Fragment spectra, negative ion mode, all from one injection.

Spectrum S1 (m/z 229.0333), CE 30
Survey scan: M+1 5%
**Intense** 117.0194 [C4H5O4-]
**Moderate** 73.0295 [C3H5O2-]
Annotation: C7H10NaO7-; most likely C7H12O7 as [M+Na-2H]-. No structure assigned. Another ion of the same compound would help confirm this. RT = 55 s

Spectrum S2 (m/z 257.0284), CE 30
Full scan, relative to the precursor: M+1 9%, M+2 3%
**Intense** 117.0194 [C4H5O4-]
**Moderate** 73.0295 [C3H5O2-]
**Faint** 257.0281 [C8H10NaO8- precursor]
Annotation: C8H10NaO8-; most likely C8H12O8 as [M+Na-2H]-. No structure assigned. Another ion of the same compound would help confirm this. RT = 55 s

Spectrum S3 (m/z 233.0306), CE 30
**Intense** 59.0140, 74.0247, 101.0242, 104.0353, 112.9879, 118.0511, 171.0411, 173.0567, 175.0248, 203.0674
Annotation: Best ion formula, uncertain: C8H9O8-. Much of the strong signal is not assigned to this ion. The spectrum may be mixed. RT = 56 s

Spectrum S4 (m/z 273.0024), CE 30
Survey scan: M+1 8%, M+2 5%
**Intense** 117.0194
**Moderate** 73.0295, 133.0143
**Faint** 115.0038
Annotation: Formula candidates: C6H10O10P- 0.81. The first would be C6H11O10P as [M-H]-. Assuming C6H10O10P-: peaks explained: 133.0143 C4H5O5-, 117.0194 C4H5O4-, 73.0295 C3H5O2-. RT = 56 s

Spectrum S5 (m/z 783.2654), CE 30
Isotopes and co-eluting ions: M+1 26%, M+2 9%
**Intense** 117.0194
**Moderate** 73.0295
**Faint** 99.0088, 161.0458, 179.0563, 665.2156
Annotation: No annotation. RT = 57 s

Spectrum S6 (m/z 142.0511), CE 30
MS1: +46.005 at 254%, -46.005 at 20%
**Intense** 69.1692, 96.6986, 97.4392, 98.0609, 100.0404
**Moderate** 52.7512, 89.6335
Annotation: The ion is C6H8NO3-. Much of the strong signal is not assigned to this ion. RT = 57 s

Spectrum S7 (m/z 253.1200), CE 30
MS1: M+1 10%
**Intense** 89.0244 [C3H5O3-], 94.0299 [C5H4NO-], 117.0194 [C4H5O4-], 124.0404 [C6H6NO2-], 253.1187 [C12H17N2O4- precursor]
**Moderate** 59.0139 [C2H3O2-], 71.0140 [C3H3O2-], 73.0295 [C3H5O2-], 101.0244 [C4H5O3-], 133.0146
Annotation: Best ion formula, uncertain: C12H17N2O4-. A better scan would help confirm this. RT = 57 s

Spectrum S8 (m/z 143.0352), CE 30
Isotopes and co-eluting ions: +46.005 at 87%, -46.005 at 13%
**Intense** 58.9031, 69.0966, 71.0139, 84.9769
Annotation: The ion is C6H7O4-. Much of the strong signal is not assigned to this ion. RT = 58 s

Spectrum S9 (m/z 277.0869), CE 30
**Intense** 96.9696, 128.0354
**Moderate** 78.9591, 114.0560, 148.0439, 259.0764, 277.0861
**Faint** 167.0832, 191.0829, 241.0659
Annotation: Best ion formula, uncertain: C10H17N2O5S-. Much of the strong signal is not assigned to this ion. The spectrum may be mixed. RT = 60 s

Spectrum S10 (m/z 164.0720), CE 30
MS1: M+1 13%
**Intense** 75.0088, 147.0452 [C9H7O2-], 164.0718 [C9H10NO2- precursor]
**Moderate** 72.0092 [C2H2NO2-], 96.9695, 129.0193
**Faint** 72.9930, 87.0086, 89.0245, 148.0489
Annotation: Likely Phenylalanine, NC(Cc1ccccc1)C(=O)O (C9H11NO2, [M-H]-). Class: Carboxylic acids and derivatives. A better scan would help confirm this. RT = 61 s.
Candidates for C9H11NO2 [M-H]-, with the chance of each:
- Phenylalanine, NC(Cc1ccccc1)C(=O)O (0.90)
- other (0.10)

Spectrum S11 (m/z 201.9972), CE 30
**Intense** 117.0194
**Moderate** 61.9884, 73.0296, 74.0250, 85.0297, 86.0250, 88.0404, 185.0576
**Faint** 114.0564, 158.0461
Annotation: No confident match or formula. The spectrum may be mixed. RT = 61 s

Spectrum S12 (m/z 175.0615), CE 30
**Intense** 157.0144, 175.0613 [C7H11O5- precursor]
**Moderate** 69.0347 [C4H5O-], 73.0296 [C3H5O2-], 87.0452 [C4H7O2-], 95.0503 [C6H7O-], 113.0244 [C5H5O3-], 117.0193 [C4H5O4-], 131.0352 [C5H7O4-], 146.9612
Annotation: The ion is C7H11O5-. The spectrum may be mixed. RT = 72 s

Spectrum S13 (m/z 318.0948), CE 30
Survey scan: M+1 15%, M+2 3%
**Intense** 110.0247 [C5H4NO2-], 239.1040
**Moderate** 113.0357 [C4H5N2O2-], 145.0984 [C6H13N2O2-], 168.0304 [C7H6NO4-], 185.0570 [C7H9N2O4-], 195.1140, 215.1039 [C9H15N2O4-], 282.0736 [C11H12N3O6-], 300.0849
Annotation: C11H16N3O8-; most likely C11H17N3O8 as [M-H]-. No structure assigned. RT = 76 s.
Candidates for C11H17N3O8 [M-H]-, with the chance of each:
- Asp-Gly-Glu, NC(CC(=O)O)C(=O)NCC(=O)NC(CCC(=O)O)C(=O)O (0.15)
- Asp-Glu-Gly, NC(CC(=O)O)C(=O)NC(CCC(=O)O)C(=O)NCC(=O)O (0.03)
- Asp-Asp-Ala, CC(NC(=O)C(CC(=O)O)NC(=O)C(N)CC(=O)O)C(=O)O (0.03)
- other (0.79)

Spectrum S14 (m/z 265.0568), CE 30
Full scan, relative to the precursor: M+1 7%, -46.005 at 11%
**Intense** 59.0139 [C2H3O2-], 68.9982 [C3HO2-], 73.0295 [C3H5O2-], 87.0088 [C3H3O3-], 101.0244 [C4H5O3-], 112.9881 [C4HO4-], 150.0673, 222.0885
**Moderate** 71.0138 [C3H3O2-], 111.0086 [C5H3O3-]
Annotation: The ion is C9H13O9-. RT = 79 s

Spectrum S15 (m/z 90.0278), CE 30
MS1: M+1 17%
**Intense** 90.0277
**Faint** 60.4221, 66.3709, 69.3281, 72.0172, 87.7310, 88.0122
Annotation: The ion is C3H5O3-. What was isolated is the M+1 isotope of that ion. RT = 81 s

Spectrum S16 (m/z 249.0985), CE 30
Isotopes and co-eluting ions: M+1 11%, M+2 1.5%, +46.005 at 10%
**Intense** 89.0244 [C3H5O3-]
**Moderate** 97.0405
**Faint** 88.0404, 123.0200, 134.0473
Annotation: Best ion formula, uncertain: C10H17O7-. A better scan would help confirm this. RT = 81 s

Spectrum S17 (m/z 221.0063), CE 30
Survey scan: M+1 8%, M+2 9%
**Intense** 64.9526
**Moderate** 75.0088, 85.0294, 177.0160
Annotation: Likely inorganic or metal-containing ion. RT = 81 s

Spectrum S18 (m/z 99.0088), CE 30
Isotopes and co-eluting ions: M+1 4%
**Intense** 55.0189 [C3H3O-], 99.0088 [C4H3O3- precursor]
**Moderate** 68.9266, 71.0138 [C3H3O2-], 72.9932 [C2HO3-]
Annotation: C4H3O3-; most likely C4H4O3 as [M-H]-. No structure assigned. RT = 83 s.
Candidates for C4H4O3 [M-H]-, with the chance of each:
- Succinic anhydride, O=C1CCC(=O)O1 (0.20)
- 2-hydroxybut-3-ynoic acid, C#CC(O)C(=O)O (0.12)
- other (0.68)

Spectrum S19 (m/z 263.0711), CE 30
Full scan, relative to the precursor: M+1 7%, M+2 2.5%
**Intense** 128.0354 [C5H6NO3- (*C(=O)CCC(N)C(=O)O)], 171.0775 [C7H11N2O3-]
**Moderate** 86.0248 [C3H4NO2-], 127.0879 [C6H11N2O-], 134.0281 [C4H8NO2S- (*NC(CSC)C(=O)O)], 153.0671 [C7H9N2O2-], 245.0601 [C9H13N2O4S-], 263.0703 [C9H15N2O5S- precursor]
**Faint** 101.0243
Annotation: Likely Glutamyl-S-methylcysteine, CSCC(NC(=O)CCC(N)C(=O)O)C(=O)O (C9H16N2O5S, [M-H]-). Class: Carboxylic acids and derivatives. RT = 84 s.
Candidates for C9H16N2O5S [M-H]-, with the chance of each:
- Glutamyl-S-methylcysteine, CSCC(NC(=O)CCC(N)C(=O)O)C(=O)O (0.73)
- other (0.27)

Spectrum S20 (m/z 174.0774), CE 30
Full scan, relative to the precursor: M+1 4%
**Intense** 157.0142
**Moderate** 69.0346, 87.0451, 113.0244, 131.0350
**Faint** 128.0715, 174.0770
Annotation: C7H12NO4-; most likely C7H13NO4 as [M-H]-. No structure assigned. Much of the strong signal is not assigned to this ion. RT = 84 s

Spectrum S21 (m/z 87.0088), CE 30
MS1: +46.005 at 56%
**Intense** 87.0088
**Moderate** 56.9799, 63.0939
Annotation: The ion is C3H3O3-. A better scan would help confirm this. RT = 84 s

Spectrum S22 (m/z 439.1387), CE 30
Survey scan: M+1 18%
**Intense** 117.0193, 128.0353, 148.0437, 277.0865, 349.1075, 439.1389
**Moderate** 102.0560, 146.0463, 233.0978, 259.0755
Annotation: Precursor loses C6H10O5 to 277.0865, C6H12O6 to 259.0755. RT = 85 s

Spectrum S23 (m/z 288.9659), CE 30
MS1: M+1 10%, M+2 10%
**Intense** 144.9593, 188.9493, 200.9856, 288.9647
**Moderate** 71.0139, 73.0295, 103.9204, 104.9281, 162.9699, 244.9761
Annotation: Likely inorganic or metal-containing ion. RT = 85 s

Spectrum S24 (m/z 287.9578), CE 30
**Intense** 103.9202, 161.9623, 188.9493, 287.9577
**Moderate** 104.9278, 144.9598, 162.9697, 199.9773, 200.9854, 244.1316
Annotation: Likely inorganic or metal-containing ion. RT = 85 s

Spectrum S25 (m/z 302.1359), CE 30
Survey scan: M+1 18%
**Intense** 115.0878 [C5H11N2O-], 168.0301 [C7H6NO4-], 284.1254 [C12H18N3O5-]
**Moderate** 96.0093 [C4H2NO2-], 109.0171 [C5H3NO2-•], 124.0404 [C6H6NO2-], 128.0352 [C5H6NO3-], 154.0144 [C6H4NO4-], 285.0739, 302.1375 [C12H20N3O6- precursor]
Annotation: Tentatively Val-Asp-Ala, CC(NC(=O)C(CC(=O)O)NC(=O)C(N)C(C)C)C(=O)O or a related isomer (C12H21N3O6, [M-H]-). Class: Polypeptides. RT = 85 s.
Candidates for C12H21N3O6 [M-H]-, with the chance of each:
- Val-Asp-Ala, CC(NC(=O)C(CC(=O)O)NC(=O)C(N)C(C)C)C(=O)O (0.18)
- other (0.82)

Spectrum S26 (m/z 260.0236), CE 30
**Intense** 180.0667 [C9H10NO3- (*Oc1ccc(CC(N)C(=O)O)cc1)], 199.0073 [C8H7O4S-], 260.0237 [C9H10NO6S- precursor]
**Moderate** 79.9574, 93.0344 [C6H5O-], 119.0501 [C8H7O-], 157.0145 [C6H5O5-], 175.0248 [C6H7O6-], 215.0026 [C8H7O5S-]
**Faint** 74.0248 [C2H4NO2- glycinate]
Annotation: Likely tyrosine O-sulfate, NC(Cc1ccc(OS(=O)(=O)O)cc1)C(=O)O (C9H11NO6S, [M-H]-). Class: Carboxylic acids and derivatives. RT = 86 s.
Candidates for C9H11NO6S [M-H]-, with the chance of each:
- tyrosine O-sulfate, NC(Cc1ccc(OS(=O)(=O)O)cc1)C(=O)O (0.75)
- other (0.25)

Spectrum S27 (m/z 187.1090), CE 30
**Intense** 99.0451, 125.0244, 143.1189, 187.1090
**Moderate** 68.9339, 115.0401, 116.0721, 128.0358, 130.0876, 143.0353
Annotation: The ion is C8H15N2O3-. May be an in-source fragment. The spectrum may be mixed. RT = 87 s

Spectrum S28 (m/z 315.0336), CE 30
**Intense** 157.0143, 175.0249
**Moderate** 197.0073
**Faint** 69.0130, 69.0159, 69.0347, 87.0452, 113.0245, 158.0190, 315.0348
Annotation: The ion at 157.0143 would be the monomer if this is a proton-bound dimer. RT = 88 s

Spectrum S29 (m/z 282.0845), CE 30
**Intense** 150.0423 [C5H4N5O- (*n1cnc2c(=O)[nH]c(N)nc21)], 282.0849 [C10H12N5O5- precursor]
**Moderate** 133.0157
Annotation: Likely Guanosine, Nc1nc2c(ncn2C2OC(CO)C(O)C2O)c(=O)[nH]1 (C10H13N5O5, [M-H]-). Class: Purine nucleosides. RT = 88 s.
Candidates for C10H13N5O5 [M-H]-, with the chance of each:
- Guanosine, Nc1nc2c(ncn2C2OC(CO)C(O)C2O)c(=O)[nH]1 (0.82)
- other (0.18)

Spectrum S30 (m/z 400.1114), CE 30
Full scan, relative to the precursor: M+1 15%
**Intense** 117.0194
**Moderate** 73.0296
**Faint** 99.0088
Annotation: Unknown. RT = 88 s

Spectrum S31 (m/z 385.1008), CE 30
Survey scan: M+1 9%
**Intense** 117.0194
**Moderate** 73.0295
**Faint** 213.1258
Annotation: Unassigned. RT = 89 s

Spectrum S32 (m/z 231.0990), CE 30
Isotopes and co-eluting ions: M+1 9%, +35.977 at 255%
**Intense** 74.0248 [C2H4NO2-], 116.0717 [C5H10NO2-], 143.1190 [C7H15N2O-], 187.1090 [C8H15N2O3-]
**Moderate** 101.0720 [C4H9N2O-], 113.0359 [C4H5N2O2-], 169.0981 [C8H13N2O2-], 187.0725 [C7H11N2O4-], 196.0621 [C9H10NO4-], 213.0881 [C9H13N2O4-]
Annotation: Likely Aspartyl-Valine, CC(C)C(NC(=O)C(N)CC(=O)O)C(=O)O or a close isomer (C9H16N2O5, [M-H]-). Class: Carboxylic acids and derivatives. RT = 91 s.
Candidates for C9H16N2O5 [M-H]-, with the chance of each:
- Aspartyl-Valine, CC(C)C(NC(=O)C(N)CC(=O)O)C(=O)O (0.71)
- other (0.29)

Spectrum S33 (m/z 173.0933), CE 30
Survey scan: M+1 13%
**Intense** 116.0717 [C5H10NO2-], 129.1033 [C6H13N2O-], 173.0933 [C7H13N2O3- precursor]
**Moderate** 73.0407 [C2H5N2O-], 128.9644
**Faint** 70.0779, 73.0296 [C3H5O2-], 103.9203, 129.0560, 142.9809
Annotation: Tentatively Gly-Val, CC(C)C(NC(=O)CN)C(=O)O or a related isomer (C7H14N2O3, [M-H]-). Class: Carboxylic acids and derivatives. RT = 92 s.
Candidates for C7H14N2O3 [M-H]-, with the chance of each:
- Gly-Val, CC(C)C(NC(=O)CN)C(=O)O (0.54)
- other (0.46)

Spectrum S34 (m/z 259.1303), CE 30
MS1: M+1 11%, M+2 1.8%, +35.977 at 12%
**Intense** 128.0354 [C5H6NO3-], 130.0873 [C6H12NO2-], 215.1406 [C10H19N2O3-], 241.1194 [C11H17N2O4-], 259.1306 [C11H19N2O5- precursor]
**Moderate** 102.0560 [C4H8NO2-], 129.1031 [C6H13N2O-], 130.0512 [C5H8NO3-], 171.1509 [C9H19N2O-], 181.0623 [C8H9N2O3-]
Annotation: Tentatively Leu-Glu, CC(C)CC(N)C(=O)NC(CCC(=O)O)C(=O)O or a related isomer (C11H20N2O5, [M-H]-). Class: Carboxylic acids and derivatives. RT = 97 s.
Candidates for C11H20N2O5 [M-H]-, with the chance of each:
- Leu-Glu, CC(C)CC(N)C(=O)NC(CCC(=O)O)C(=O)O (0.10)
- Isoleucylglutamate, CCC(C)C(N)C(=O)NC(CCC(=O)O)C(=O)O (0.07)
- other (0.83)

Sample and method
Instrument: Thermo Scientific Q Exactive Plus
MassIVE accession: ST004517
